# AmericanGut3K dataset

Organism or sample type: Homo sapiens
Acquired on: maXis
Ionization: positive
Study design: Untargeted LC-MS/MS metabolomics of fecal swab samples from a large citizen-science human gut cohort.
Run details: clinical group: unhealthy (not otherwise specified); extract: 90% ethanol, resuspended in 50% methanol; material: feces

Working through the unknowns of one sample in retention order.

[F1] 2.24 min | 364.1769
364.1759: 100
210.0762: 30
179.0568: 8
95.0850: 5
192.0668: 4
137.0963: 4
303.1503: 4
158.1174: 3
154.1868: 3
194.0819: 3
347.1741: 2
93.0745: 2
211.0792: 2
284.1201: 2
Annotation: Low-mass fragments fit 137.0963 C9H13O+, 95.0850 C7H11+.

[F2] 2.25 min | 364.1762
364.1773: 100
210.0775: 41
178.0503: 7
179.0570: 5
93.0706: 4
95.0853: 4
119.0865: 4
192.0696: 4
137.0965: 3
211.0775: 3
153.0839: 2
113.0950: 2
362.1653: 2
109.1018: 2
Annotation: Low-mass fragments fit 137.0965 C9H13O+, 95.0853 C7H11+, 93.0706 C7H9+.

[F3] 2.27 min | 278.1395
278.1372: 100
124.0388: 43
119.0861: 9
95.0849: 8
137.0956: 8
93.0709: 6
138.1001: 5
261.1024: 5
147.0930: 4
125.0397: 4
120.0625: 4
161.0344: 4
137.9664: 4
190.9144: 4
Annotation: C15H20NO4+; most likely C15H19NO4 as [M+H]+. No structure assigned. Confidence 0.77.
Annotated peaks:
95.0849 C7H11+
119.0861 C9H11+
124.0388 C6H6NO2+
137.0956 C9H13O+
278.1372 C15H20NO4+ precursor

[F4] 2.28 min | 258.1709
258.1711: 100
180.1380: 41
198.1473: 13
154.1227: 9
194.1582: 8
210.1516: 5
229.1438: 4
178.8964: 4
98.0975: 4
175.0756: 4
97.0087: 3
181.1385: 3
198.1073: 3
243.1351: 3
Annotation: Ion formula probably C13H24NO4+. Confidence 0.63.
Annotated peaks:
154.1227 C9H16NO+
180.1380 C11H18NO+ (C2H6O3 lost)
198.1473 C11H20NO2+ (C2H4O2 lost)
229.1438 C12H21O4+ (CH3N lost)
258.1711 C13H24NO4+ precursor

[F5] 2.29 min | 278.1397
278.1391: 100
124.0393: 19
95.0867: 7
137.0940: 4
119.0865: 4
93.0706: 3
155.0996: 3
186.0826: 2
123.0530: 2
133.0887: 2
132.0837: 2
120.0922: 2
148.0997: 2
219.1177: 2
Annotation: Ion formula probably C15H20NO4+. Confidence 0.58.
Annotated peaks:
93.0706 C7H9+
124.0393 C6H6NO2+
278.1391 C15H20NO4+ precursor

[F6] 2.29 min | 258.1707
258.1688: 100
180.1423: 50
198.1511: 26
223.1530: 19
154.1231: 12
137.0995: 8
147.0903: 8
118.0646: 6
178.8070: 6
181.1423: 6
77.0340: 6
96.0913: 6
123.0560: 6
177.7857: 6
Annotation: Ion formula probably C13H24NO4+.

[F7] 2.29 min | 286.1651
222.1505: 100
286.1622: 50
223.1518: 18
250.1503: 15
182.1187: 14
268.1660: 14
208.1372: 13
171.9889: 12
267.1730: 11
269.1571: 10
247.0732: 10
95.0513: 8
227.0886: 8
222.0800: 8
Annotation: Ion formula probably C14H24NO5+. This scan alone may not settle the call.

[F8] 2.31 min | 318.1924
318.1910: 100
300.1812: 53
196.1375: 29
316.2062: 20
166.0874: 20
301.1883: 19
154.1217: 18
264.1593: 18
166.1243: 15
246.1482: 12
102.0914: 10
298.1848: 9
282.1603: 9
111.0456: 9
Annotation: Ion formula probably C15H28NO6+. This scan alone may not settle the call.
